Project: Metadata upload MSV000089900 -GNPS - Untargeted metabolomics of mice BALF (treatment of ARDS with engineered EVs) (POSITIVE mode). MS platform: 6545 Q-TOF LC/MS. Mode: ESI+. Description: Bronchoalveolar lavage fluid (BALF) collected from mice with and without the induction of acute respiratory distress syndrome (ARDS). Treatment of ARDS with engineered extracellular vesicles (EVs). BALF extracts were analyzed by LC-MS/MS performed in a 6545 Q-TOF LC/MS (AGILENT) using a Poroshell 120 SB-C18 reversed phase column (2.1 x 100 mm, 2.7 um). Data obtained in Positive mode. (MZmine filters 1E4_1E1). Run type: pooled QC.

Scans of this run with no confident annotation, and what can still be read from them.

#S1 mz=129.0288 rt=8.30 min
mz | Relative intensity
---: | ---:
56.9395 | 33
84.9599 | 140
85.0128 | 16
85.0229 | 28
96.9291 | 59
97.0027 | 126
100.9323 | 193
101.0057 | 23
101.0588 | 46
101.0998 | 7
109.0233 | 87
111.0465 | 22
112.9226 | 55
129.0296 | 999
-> Likely inorganic or metal-containing ion.

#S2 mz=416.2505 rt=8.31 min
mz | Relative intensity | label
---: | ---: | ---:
73.0275 | 496 | C3H5O2+
86.0969 | 85 | 
89.0594 | 999 | C4H9O2+
133.0865 | 608 | C6H13O3+
161.0814 | 128 | C7H13O4+
177.1116 | 293 | C8H17O4+
183.1145 | 90 | 
239.1525 | 85 | 
310.1487 | 64 | 
324.8162 | 88 | 
343.8170 | 75 | 
371.2236 | 309 | 
407.7433 | 145 | 
416.2567 | 103 | 
-> Likely formula C17H34O10 ([M+NH4]+, ion C17H38NO10+).
Ranked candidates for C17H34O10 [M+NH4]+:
- O=COCCOCCOCCOCCOCCOCCOCCOCCO (in silico) (0.21)
- none of these (0.79)

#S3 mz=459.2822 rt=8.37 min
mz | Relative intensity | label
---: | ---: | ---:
87.0456 | 98 | 
89.0602 | 999 | C4H9O2+ (*CCOCCO)
133.0862 | 491 | C6H13O3+ (*CCOCCOCCO)
177.1100 | 102 | 
-> Likely decaethylene glycol, OCCOCCOCCOCCOCCOCCOCCOCCOCCOCCO (C20H42O11, [M+H]+).
Ranked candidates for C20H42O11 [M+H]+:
- decaethylene glycol, OCCOCCOCCOCCOCCOCCOCCOCCOCCOCCO (0.81)
- none of these (0.19)

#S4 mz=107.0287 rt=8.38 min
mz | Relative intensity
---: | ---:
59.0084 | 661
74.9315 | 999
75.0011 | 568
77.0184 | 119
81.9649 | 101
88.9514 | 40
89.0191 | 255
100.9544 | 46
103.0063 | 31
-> Neutral losses: H2O to 89.0191, CH2O to 77.0184, CH4O to 75.0011. Formula: undetermined. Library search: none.

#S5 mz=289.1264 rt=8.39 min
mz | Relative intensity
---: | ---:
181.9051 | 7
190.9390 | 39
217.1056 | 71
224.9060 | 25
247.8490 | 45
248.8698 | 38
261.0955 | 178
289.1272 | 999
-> Neutral losses: C2H4 to 261.0955. Formula candidates: C17H21O2S+ 0.33; C11H22NaO7+ 0.09. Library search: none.

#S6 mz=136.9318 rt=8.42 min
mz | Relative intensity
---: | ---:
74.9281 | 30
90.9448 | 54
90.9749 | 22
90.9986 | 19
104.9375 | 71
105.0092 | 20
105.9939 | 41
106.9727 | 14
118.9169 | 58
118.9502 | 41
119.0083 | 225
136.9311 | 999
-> Likely inorganic or metal-containing ion. This scan alone may not settle the call.

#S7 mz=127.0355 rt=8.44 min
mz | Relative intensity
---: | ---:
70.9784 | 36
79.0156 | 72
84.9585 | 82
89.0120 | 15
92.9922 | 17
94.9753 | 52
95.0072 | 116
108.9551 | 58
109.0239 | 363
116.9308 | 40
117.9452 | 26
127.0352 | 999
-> Probably not a sample metabolite as such: magnesium adduct ion, MgC3H7N2O2+. This scan alone may not settle the call.

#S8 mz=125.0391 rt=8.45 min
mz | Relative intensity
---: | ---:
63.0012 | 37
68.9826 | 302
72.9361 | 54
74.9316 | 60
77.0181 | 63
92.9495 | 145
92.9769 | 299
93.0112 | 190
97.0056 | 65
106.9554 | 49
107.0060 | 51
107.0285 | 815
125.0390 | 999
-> Probably not a sample metabolite as such: aluminium adduct ion, AlC2H10O4+.

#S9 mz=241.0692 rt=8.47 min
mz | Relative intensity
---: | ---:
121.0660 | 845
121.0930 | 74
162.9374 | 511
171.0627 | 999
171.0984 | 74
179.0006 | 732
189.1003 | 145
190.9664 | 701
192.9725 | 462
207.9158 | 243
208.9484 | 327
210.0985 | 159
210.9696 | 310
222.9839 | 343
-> The ion is C9H14NaO6+. This scan alone may not settle the call. Some main peaks are unassigned, so the spectrum may be mixed.

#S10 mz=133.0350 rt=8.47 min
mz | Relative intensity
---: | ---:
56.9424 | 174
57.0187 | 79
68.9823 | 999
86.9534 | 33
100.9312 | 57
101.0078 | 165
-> Probably not a sample metabolite as such: magnesium adduct ion, MgC3H9O4+.

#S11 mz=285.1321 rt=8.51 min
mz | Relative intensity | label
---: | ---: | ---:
85.0279 | 139 | C4H5O2+
103.0417 | 65 | 
105.0700 | 84 | C8H9+ (loss of C6H12O6)
121.0685 | 160 | 
129.0552 | 205 | C6H9O3+ (loss of C8H12O3)
147.0654 | 52 | C6H11O4+ (loss of C8H10O2)
165.0762 | 470 | C6H13O5+ (loss of C8H8O)
248.9136 | 35 | 
252.9122 | 89 | 
252.9397 | 62 | 
252.9621 | 48 | 
266.9829 | 37 | 
268.9246 | 77 | 
285.1347 | 999 | precursor
-> Best ion formula, uncertain: C14H21O6+. This scan alone may not settle the call.

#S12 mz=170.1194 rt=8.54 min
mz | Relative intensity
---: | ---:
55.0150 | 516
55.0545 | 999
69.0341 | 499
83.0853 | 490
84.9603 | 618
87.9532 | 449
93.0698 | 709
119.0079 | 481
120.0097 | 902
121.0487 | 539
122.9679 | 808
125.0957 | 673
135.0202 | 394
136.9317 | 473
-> Best ion formula, uncertain: C9H16NO2+. This scan alone may not settle the call. Some main peaks are unassigned, so the spectrum may be mixed.

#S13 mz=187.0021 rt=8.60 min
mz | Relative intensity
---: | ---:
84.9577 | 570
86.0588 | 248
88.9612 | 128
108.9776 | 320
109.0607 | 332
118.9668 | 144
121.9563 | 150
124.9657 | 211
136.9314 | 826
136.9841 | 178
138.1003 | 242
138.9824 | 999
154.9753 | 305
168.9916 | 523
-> Likely inorganic or metal-containing ion.

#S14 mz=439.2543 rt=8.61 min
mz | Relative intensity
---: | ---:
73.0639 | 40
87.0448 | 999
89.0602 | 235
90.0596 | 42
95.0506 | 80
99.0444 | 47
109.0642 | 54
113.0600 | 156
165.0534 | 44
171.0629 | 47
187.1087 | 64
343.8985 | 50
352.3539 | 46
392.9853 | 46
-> Formula: undetermined. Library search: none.

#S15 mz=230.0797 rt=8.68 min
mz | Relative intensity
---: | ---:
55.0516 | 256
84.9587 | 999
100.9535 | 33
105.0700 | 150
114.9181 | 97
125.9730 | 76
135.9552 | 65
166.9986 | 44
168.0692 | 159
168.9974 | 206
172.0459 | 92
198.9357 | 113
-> Best ion formula, uncertain: C11H13NNaO3+. Another ion of the same compound would help confirm this. Some main peaks are unassigned, so the spectrum may be mixed.

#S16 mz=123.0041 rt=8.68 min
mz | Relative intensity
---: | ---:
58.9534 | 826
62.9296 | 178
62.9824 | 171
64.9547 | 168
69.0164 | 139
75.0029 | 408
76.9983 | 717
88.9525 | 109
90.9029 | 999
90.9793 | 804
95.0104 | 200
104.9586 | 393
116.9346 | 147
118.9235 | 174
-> Likely inorganic or metal-containing ion. This scan alone may not settle the call.

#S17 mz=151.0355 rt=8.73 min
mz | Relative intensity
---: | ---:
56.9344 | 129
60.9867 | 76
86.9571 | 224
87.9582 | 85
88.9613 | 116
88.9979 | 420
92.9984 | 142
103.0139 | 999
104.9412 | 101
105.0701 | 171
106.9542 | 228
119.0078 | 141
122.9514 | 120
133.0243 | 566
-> Neutral losses: H2O to 133.0243. Formula: undetermined. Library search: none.

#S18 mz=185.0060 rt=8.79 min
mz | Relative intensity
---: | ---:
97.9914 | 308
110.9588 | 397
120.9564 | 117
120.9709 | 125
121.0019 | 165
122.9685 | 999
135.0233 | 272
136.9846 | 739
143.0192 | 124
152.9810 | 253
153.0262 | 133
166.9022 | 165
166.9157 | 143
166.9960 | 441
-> Likely inorganic or metal-containing ion. This scan alone may not settle the call.

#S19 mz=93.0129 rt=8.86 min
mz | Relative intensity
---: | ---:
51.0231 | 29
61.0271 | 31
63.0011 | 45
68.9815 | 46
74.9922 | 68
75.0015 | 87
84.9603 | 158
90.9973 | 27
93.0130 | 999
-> Likely inorganic or metal-containing ion. This scan alone may not settle the call.

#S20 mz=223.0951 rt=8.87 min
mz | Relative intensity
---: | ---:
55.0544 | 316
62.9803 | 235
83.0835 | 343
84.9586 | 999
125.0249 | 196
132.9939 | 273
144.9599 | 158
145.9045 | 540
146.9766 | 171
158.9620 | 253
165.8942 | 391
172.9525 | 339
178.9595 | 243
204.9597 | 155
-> Formula: undetermined. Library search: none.

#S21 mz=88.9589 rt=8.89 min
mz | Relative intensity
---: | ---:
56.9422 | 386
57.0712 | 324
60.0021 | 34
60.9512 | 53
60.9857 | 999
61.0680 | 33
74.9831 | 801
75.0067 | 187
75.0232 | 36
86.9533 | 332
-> Likely inorganic or metal-containing ion.

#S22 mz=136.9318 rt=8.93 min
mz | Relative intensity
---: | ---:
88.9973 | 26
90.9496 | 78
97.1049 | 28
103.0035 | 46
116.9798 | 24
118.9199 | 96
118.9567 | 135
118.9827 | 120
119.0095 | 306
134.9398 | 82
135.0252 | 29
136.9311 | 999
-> Likely inorganic or metal-containing ion. This scan alone may not settle the call.

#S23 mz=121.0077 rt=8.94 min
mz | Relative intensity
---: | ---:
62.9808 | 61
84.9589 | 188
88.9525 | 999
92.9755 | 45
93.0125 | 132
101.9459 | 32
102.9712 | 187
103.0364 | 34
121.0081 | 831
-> Likely inorganic or metal-containing ion.

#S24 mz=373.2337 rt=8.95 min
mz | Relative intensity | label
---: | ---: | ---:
73.0094 | 48 | 
84.0803 | 40 | C5H10N+
100.1112 | 56 | C6H14N+
101.0812 | 50 | 
111.0415 | 42 | 
128.0710 | 83 | C6H10NO2+
182.1500 | 57 | 
210.1491 | 999 | C12H20NO2+ (loss of C6H13NO4)
227.1753 | 81 | C12H23N2O2+ (loss of C6H10O4)
228.1603 | 333 | C12H22NO3+ (loss of C6H11NO3)
245.1863 | 108 | C12H25N2O3+ (loss of C6H8O3)
289.8526 | 48 | 
337.2153 | 245 | C18H29N2O4+ (loss of 2 H2O)
355.2241 | 81 | C18H31N2O5+ (loss of H2O)
-> [M+H]+ of C18H32N2O6; best candidate, uncertain: O=C(O)CCCCC(=O)NCCCCCCNC(=O)CCCCC(=O)O.
Ranked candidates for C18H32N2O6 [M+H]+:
- O=C(O)CCCCC(=O)NCCCCCCNC(=O)CCCCC(=O)O (0.66)
- CC1(C)OC(=O)N(CCCCCCN2C(=O)OC(C)(C)C2(C)O)C1(C)O (0.04)
- none of these (0.30)

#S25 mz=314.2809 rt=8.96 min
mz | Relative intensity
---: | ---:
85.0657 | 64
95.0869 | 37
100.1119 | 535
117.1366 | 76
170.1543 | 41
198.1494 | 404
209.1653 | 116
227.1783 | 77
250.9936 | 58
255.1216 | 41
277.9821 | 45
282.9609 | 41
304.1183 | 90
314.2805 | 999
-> Formula candidates: C17H36N3O2+ 0.39. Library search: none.

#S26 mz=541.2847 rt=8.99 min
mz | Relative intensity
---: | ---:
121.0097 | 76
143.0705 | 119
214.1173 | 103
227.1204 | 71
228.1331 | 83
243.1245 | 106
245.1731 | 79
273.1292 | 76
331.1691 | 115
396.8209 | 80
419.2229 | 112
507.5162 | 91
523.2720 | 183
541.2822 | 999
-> Neutral losses: H2O to 523.2720. Formula: undetermined. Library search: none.

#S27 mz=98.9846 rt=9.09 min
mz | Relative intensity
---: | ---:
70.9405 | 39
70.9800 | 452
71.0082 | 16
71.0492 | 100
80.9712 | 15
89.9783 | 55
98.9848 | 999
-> Likely inorganic or metal-containing ion.

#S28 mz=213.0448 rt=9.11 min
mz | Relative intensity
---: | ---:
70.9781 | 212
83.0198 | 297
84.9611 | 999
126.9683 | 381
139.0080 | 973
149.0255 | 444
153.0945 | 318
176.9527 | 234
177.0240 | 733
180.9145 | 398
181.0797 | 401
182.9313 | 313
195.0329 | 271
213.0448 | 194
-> Neutral losses: H2O to 195.0329, 2 H2O to 177.0240. Formula: undetermined. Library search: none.

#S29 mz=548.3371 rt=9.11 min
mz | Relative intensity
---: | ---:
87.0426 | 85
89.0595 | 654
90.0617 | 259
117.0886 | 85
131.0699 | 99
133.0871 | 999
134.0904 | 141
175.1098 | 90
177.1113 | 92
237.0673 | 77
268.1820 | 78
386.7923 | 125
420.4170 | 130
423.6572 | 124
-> [M+H]+ of C24H50O13; best candidate, uncertain: dodecaethylene glycol, OCCOCCOCCOCCOCCOCCOCCOCCOCCOCCOCCOCCO. What was isolated is the M+1 isotope of that ion.
